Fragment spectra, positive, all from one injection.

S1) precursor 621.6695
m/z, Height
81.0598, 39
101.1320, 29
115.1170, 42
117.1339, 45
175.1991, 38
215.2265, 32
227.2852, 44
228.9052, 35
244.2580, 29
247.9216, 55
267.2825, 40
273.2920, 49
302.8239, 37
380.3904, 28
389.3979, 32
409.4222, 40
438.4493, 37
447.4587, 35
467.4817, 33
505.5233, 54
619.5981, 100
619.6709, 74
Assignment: Low-mass fragments fit 101.1320 C7H17+. RT 9.6 min.

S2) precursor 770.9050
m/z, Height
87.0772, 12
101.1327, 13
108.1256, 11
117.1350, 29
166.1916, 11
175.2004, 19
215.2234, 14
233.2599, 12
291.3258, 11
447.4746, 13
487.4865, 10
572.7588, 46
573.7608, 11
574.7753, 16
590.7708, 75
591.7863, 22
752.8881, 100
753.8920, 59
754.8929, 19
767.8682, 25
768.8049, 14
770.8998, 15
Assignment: Low-mass fragments fit 101.1327 C7H17+. RT 9.6 min.

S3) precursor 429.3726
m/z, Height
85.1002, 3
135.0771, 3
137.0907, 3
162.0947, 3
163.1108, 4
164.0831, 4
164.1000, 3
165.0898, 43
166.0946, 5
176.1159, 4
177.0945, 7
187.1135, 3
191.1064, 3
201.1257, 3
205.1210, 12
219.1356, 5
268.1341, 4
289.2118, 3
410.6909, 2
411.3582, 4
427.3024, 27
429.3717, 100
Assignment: Composition C29H49O2+; not identified further. A better scan would help confirm this. RT 9.7 min.
Peaks:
  429.3717: precursor
  205.1210: C13H17O2+
  191.1064: C12H15O2+
  165.0898: C10H13O2+
  164.0831: C10H12O2+•
  163.1108: C11H15O+
  85.1002: C6H13+

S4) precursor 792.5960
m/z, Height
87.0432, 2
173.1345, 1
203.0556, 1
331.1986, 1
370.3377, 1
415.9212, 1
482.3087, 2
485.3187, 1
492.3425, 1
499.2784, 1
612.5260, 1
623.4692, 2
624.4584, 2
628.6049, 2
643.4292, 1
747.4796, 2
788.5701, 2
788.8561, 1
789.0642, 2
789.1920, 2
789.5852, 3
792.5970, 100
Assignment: Composition C44H83NNaO9+; not identified further. Another ion of the same compound would help confirm this. RT 9.7 min.

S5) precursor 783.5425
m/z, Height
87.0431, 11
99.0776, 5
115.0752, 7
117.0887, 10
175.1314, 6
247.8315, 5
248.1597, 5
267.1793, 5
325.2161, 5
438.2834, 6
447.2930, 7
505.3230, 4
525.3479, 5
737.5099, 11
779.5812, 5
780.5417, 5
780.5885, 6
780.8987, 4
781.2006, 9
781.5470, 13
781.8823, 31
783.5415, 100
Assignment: Low-mass fragments fit 115.0752 C6H11O2+, 87.0431 C4H7O2+. RT 9.7 min.

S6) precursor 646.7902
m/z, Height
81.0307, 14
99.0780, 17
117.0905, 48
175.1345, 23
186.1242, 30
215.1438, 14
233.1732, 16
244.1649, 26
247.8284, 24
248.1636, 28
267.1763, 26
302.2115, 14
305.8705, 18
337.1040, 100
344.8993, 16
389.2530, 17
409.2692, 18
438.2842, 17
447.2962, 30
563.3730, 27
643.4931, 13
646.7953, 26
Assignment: Low-mass fragments fit 117.0905 C6H13O2+. RT 9.8 min.

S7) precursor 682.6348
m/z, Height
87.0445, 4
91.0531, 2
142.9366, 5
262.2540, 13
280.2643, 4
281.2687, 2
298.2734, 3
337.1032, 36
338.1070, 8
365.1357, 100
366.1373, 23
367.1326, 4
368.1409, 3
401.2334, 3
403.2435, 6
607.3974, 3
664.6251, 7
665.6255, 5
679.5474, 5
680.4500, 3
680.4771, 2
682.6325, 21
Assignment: Composition C42H84NO5+; not identified further. RT 9.8 min.

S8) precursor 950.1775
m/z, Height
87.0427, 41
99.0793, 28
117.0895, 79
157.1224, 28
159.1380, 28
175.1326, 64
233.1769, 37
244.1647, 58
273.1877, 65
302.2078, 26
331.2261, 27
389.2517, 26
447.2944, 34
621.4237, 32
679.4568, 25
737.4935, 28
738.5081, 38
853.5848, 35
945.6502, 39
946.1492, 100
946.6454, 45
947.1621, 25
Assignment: Low-mass fragments fit 159.1380 C9H19O2+, 157.1224 C9H17O2+. RT 9.8 min.

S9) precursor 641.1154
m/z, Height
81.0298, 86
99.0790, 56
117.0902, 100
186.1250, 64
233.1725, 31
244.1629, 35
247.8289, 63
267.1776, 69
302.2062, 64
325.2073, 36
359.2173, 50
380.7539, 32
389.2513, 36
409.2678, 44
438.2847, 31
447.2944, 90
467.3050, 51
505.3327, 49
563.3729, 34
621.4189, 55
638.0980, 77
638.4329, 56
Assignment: Tentative composition C30H25O16+. A better scan would help confirm this. Much of the strong signal is not assigned to this ion. RT 9.8 min.

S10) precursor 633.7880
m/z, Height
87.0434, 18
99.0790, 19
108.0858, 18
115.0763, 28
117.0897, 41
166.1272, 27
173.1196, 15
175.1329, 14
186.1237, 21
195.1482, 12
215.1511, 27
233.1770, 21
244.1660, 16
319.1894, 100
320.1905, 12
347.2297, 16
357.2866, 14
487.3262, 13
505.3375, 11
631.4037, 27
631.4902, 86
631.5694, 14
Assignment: Low-mass fragments fit 87.0434 C4H7O2+. RT 9.8 min.

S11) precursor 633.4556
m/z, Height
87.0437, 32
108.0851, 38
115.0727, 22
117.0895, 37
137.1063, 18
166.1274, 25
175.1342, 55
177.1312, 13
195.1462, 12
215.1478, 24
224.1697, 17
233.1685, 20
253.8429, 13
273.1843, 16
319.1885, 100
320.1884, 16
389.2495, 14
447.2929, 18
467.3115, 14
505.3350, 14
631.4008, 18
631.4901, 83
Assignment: Low-mass fragments fit 137.1063 C8H13N2+, 87.0437 C4H7O2+. RT 9.8 min.

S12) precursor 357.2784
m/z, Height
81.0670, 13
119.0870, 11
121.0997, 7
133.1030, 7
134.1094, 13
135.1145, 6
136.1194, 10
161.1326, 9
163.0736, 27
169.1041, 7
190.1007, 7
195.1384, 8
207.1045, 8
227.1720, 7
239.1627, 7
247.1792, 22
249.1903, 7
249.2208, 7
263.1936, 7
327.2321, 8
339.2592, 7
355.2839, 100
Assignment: Composition C24H37O2+; not identified further. A better scan would help confirm this. Much of the strong signal is not assigned to this ion. RT 9.8 min.

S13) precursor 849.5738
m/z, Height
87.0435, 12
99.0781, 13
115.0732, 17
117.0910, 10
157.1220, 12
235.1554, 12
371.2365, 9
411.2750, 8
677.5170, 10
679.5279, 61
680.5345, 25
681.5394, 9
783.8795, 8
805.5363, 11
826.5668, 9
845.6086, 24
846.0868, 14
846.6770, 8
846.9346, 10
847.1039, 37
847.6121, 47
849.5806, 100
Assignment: Low-mass fragments fit 157.1220 C9H17O2+, 117.0910 C6H13O2+, 87.0435 C4H7O2+. RT 9.8 min.

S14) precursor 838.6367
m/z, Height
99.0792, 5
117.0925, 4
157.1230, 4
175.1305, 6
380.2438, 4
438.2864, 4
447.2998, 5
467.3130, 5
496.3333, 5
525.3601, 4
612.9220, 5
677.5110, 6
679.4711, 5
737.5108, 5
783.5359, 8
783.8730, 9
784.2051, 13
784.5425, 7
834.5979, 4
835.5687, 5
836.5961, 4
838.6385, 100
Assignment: Tentative composition C46H89NNaO10+. Another ion of the same compound would help confirm this. RT 9.9 min.

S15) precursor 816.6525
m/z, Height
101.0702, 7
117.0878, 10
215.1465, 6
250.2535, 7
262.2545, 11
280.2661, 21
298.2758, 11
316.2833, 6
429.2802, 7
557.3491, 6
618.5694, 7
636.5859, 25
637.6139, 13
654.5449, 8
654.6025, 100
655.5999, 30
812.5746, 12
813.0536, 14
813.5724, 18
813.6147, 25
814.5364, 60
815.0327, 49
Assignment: Tentative composition C46H90NO10+. A better scan would help confirm this. RT 9.9 min.

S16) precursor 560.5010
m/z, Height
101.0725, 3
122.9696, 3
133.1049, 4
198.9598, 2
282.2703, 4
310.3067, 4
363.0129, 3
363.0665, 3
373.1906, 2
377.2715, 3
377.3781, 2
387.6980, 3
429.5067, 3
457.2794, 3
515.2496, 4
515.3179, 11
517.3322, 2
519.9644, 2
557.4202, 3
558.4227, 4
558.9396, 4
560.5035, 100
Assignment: Tentative composition C36H66NO3+. A better scan would help confirm this. RT 9.9 min.

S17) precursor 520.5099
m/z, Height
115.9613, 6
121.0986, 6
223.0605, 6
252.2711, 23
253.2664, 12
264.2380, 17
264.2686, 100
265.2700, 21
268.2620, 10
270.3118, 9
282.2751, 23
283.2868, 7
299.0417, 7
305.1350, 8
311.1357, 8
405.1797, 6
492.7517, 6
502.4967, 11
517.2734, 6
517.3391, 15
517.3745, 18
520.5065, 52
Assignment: Tentative composition C34H66NO2+. RT 9.9 min.

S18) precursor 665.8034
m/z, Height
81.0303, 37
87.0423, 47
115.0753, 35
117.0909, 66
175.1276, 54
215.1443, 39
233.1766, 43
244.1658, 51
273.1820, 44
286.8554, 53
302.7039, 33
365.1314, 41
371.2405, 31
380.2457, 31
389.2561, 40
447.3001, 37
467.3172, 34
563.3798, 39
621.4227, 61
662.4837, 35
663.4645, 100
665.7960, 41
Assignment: Reads as inorganic or metal-containing ion. A better scan would help confirm this. RT 9.9 min.

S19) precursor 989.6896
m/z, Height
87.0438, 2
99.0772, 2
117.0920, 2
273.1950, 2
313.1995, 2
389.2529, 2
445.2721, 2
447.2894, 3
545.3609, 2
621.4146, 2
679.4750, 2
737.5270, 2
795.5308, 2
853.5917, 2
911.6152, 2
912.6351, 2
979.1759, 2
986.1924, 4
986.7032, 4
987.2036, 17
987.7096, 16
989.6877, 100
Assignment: Low-mass fragments fit 87.0438 C4H7O2+. RT 9.9 min.

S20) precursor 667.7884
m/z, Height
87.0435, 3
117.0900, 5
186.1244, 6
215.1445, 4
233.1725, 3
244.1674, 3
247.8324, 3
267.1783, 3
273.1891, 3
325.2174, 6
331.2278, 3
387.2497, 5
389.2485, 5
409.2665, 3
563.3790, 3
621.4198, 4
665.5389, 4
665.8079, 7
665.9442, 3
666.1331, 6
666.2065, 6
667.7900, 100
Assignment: Reads as inorganic or metal-containing ion. A better scan would help confirm this. RT 10.0 min.

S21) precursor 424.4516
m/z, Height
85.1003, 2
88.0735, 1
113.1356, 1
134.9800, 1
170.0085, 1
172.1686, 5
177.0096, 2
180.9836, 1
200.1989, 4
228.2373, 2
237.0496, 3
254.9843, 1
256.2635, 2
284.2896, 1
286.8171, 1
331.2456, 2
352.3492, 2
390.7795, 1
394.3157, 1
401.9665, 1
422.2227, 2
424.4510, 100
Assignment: Tentative composition C28H58NO+. A better scan would help confirm this. RT 10.0 min.

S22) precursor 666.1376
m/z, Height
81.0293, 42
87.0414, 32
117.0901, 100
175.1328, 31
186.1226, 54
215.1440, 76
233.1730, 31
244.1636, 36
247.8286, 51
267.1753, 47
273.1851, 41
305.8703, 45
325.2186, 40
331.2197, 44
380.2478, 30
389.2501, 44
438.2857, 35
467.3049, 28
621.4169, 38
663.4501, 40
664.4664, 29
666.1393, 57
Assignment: Reads as inorganic or metal-containing ion. A better scan would help confirm this. RT 10.0 min.

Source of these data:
Sample origin: Homo sapiens
Instrument: maXis
Study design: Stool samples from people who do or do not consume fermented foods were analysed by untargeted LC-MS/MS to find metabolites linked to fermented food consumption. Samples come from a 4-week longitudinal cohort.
Material: feces
Dataset: Danone fermentation study
MassIVE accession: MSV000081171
